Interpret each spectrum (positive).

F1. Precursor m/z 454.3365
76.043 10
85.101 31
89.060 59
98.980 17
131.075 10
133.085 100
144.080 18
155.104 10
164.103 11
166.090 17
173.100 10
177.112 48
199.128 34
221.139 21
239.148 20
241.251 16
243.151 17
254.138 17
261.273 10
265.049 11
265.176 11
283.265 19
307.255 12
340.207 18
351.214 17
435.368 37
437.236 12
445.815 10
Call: By mass alone: 144.080 C10H10N+, 89.060 C4H9O2+, 85.101 C6H13+. Commonly read as 89.060 (polyethylene glycol unit), though other structures fit. tR 7.4 min.

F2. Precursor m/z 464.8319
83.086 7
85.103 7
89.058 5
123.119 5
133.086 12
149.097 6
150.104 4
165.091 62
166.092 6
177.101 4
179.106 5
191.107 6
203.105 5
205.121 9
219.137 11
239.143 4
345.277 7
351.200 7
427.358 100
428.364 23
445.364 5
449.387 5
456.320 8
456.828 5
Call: By mass alone: 165.091 C10H13O2+, 133.086 C6H13O3+. tR 7.4 min.

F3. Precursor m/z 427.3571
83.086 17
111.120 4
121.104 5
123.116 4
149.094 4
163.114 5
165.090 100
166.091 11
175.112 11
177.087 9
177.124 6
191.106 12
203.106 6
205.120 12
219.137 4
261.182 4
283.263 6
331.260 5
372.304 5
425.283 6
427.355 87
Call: Ion C29H47O2+, likely [M+H]+ of C29H46O2; structure open. tR 7.4 min.
Fragment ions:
427.355 C29H47O2+ (precursor)
283.263 C18H35O2+
219.137 C14H19O2+
203.106 C13H15O2+
191.106 C12H15O2+
175.112 C12H15O+
165.090 C10H13O2+
123.116 C9H15+
83.086 C6H11+
Chance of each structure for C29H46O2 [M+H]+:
CC(C)=CCCC(C)=CCCC(C)CCCC1(C)CCc2c(C)c(O)c(C)c(C)c2O1 0.31
C=CC(C(C)CCC=C(C)CCCC(C)C)C1(C)CCc2c(C)c(O)c(C)c(C)c2O1 0.10
Cc1c(C)c2c(c(C)c1O)CCC(C)(CCCC(C)CC=CC(C)C=CCC(C)C)O2 0.07
not listed 0.52

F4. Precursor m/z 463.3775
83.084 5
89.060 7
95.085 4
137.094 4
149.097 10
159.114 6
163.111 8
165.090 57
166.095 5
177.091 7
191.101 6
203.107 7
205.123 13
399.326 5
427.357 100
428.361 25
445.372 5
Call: [M+H]+ of C29H50O4; a weak lead is Cc1c(C)c2c(c(C)c1O)CCC(C)(CCCC(C)CCCC(C)(O)CCCC(C)(C)O)O2 or something close to it. tR 7.4 min.
Fragment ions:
427.357 C29H47O2+
399.326 C27H43O2+
203.107 C13H15O2+
177.091 C11H13O2+
165.090 C10H13O2+
163.111 C11H15O+
95.085 C7H11+
Chance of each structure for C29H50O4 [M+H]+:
Cc1c(C)c2c(c(C)c1O)CCC(C)(CCCC(C)CCCC(C)(O)CCCC(C)(C)O)O2 0.37
CC1=C(C)C(=O)C(CCC(C)(O)CCCC(C)CCCC(C)CCCC(C)(C)O)=C(C)C1=O 0.10
Cc1c(C)c2c(c(C)c1O)CCC(C)(CCCC(C)CC(O)CC(C)CCCC(C)(C)O)O2 0.09
Cc1c(C)c2c(c(C)c1O)CC(O)C(C)(CCCC(C)CCCC(C)CCCC(C)CO)O2 (in silico) 0.04
not listed 0.40

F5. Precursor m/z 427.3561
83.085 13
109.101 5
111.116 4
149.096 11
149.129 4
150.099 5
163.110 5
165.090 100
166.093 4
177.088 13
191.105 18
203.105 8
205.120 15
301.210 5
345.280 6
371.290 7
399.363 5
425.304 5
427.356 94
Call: Ion C29H47O2+, likely [M+H]+ of C29H46O2; structure open. A better scan would help confirm this. tR 7.5 min.
Fragment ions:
427.356 C29H47O2+ (precursor)
203.105 C13H15O2+
165.090 C10H13O2+
163.110 C11H15O+
149.096 C10H13O+
111.116 C8H15+
109.101 C8H13+
83.085 C6H11+
Chance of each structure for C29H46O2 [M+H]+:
CC(C)=CCCC(C)=CCCC(C)CCCC1(C)CCc2c(C)c(O)c(C)c(C)c2O1 0.30
C=CC(C(C)CCC=C(C)CCCC(C)C)C1(C)CCc2c(C)c(O)c(C)c(C)c2O1 0.10
Cc1c(C)c2c(c(C)c1O)CCC(C)(CCCC(C)CC=CC(C)C=CCC(C)C)O2 0.05
not listed 0.55

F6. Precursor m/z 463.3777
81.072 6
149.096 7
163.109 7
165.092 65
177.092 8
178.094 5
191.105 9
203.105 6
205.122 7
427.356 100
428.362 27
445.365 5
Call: Composition C29H51O4+; not identified further. A better scan would help confirm this. tR 7.5 min.
Fragment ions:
427.356 C29H47O2+
205.122 C13H17O2+
165.092 C10H13O2+
149.096 C10H13O+

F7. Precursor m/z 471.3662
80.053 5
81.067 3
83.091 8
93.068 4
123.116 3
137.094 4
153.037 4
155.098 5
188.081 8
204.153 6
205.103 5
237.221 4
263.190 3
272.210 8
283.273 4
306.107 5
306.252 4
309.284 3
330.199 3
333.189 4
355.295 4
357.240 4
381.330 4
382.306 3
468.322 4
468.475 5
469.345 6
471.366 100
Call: Ion formula probably C27H51O6+. A better scan would help confirm this. tR 7.5 min.

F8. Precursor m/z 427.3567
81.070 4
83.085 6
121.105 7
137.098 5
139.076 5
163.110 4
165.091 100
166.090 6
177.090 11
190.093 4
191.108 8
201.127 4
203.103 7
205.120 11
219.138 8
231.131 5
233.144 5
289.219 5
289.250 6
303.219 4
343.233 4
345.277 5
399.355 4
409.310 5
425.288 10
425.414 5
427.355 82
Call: Ion C29H47O2+, likely [M+H]+ of C29H46O2; structure open. tR 7.5 min.
Fragment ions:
427.355 C29H47O2+ (precursor)
345.277 C23H37O2+
219.138 C14H19O2+
201.127 C14H17O+
177.090 C11H13O2+
165.091 C10H13O2+
83.085 C6H11+
81.070 C6H9+
Chance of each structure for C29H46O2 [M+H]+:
CC(C)=CCCC(C)=CCCC(C)CCCC1(C)CCc2c(C)c(O)c(C)c(C)c2O1 0.30
C=CC(C(C)CCC=C(C)CCCC(C)C)C1(C)CCc2c(C)c(O)c(C)c(C)c2O1 0.11
Cc1c(C)c2c(c(C)c1O)CCC(C)(CCCC(C)CC=CC(C)C=CCC(C)C)O2 0.05
not listed 0.54

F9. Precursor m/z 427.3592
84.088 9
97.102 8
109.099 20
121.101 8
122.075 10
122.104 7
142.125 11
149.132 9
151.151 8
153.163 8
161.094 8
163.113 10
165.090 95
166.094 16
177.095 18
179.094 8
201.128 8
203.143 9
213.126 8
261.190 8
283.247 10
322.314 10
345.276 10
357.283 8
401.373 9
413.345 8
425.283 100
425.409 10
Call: By mass alone: 153.163 C11H21+, 149.132 C11H17+, 121.101 C9H13+. tR 7.5 min.

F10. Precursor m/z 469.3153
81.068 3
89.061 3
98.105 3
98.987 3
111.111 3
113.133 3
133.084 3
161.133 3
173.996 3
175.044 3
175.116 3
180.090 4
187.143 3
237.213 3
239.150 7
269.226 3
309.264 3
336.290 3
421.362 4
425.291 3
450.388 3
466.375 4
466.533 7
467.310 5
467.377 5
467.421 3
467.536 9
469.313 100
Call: By mass alone: 113.133 C8H17+. tR 7.5 min.

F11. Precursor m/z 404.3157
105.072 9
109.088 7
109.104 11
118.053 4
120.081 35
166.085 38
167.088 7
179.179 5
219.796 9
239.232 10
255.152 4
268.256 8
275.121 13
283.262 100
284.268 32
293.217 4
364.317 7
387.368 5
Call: [M+H]+ of C25H41NO3; a weak lead is Phe-C16:0, CCCCCCCCCCCCCCCC(=O)NC(Cc1ccccc1)C(=O)O or something close to it. Likely class: Carboxylic acids and derivatives. A better scan would help confirm this. tR 7.5 min.
Fragment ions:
283.262 C18H35O2+
179.179 C13H23+
166.085 C9H12NO2+
120.081 C8H10N+
Chance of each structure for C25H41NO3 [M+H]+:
Phe-C16:0, CCCCCCCCCCCCCCCC(=O)NC(Cc1ccccc1)C(=O)O 0.63
not listed 0.37

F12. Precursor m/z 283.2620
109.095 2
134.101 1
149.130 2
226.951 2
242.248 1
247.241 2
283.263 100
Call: Composition C18H35O2+; not identified further. A better scan would help confirm this. tR 7.5 min.

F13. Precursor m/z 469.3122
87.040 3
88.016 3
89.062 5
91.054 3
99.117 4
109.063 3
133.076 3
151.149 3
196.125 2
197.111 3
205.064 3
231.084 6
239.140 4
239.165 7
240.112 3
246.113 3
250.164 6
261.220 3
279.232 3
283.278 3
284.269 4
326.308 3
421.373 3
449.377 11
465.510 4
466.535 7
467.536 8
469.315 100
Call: Ion formula probably C24H46NaO7+. This ion alone may not settle the call. tR 7.5 min.

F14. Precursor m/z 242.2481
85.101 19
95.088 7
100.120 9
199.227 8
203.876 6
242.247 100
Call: Ion formula probably C15H32NO+. tR 7.5 min.

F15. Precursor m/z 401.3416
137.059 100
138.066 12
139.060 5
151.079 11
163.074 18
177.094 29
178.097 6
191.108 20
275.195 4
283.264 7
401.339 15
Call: Ion C27H45O2+, likely [M+H]+ of C27H44O2; structure open. A better scan would help confirm this. tR 7.6 min.
Fragment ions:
401.339 C27H45O2+ (precursor)
163.074 C10H11O2+
138.066 C8H10O2+•
137.059 C8H9O2+
Chance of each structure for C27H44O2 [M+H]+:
2,8-dimethyl-2-(4,8,12-trimethyltridecyl)chromen-6-ol, Cc1cc(O)cc2c1OC(C)(CCCC(C)CCCC(C)CCCC(C)C)C=C2 0.13
CC(=CCCC1(C)CCc2cc(O)cc(C)c2O1)CCCC(C)CCCC(C)C 0.07
CC(=CCCC(C)CCCC1(C)CCc2cc(O)cc(C)c2O1)CCCC(C)C 0.06
CC(C)=CCCC(C)CCCC(C)CCCC1(C)CCc2cc(O)cc(C)c2O1 0.05
not listed 0.69

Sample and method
Species: Homo sapiens
Acquired on: maXis impact HD
Preparation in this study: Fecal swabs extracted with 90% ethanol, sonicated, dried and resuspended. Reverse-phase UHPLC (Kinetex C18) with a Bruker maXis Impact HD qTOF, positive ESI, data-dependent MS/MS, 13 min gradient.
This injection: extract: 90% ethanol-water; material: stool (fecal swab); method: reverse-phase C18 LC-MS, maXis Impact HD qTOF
Study: American Gut Phase 1 - Metabolomics
Tags: human, stool, fecal, metabolome
MassIVE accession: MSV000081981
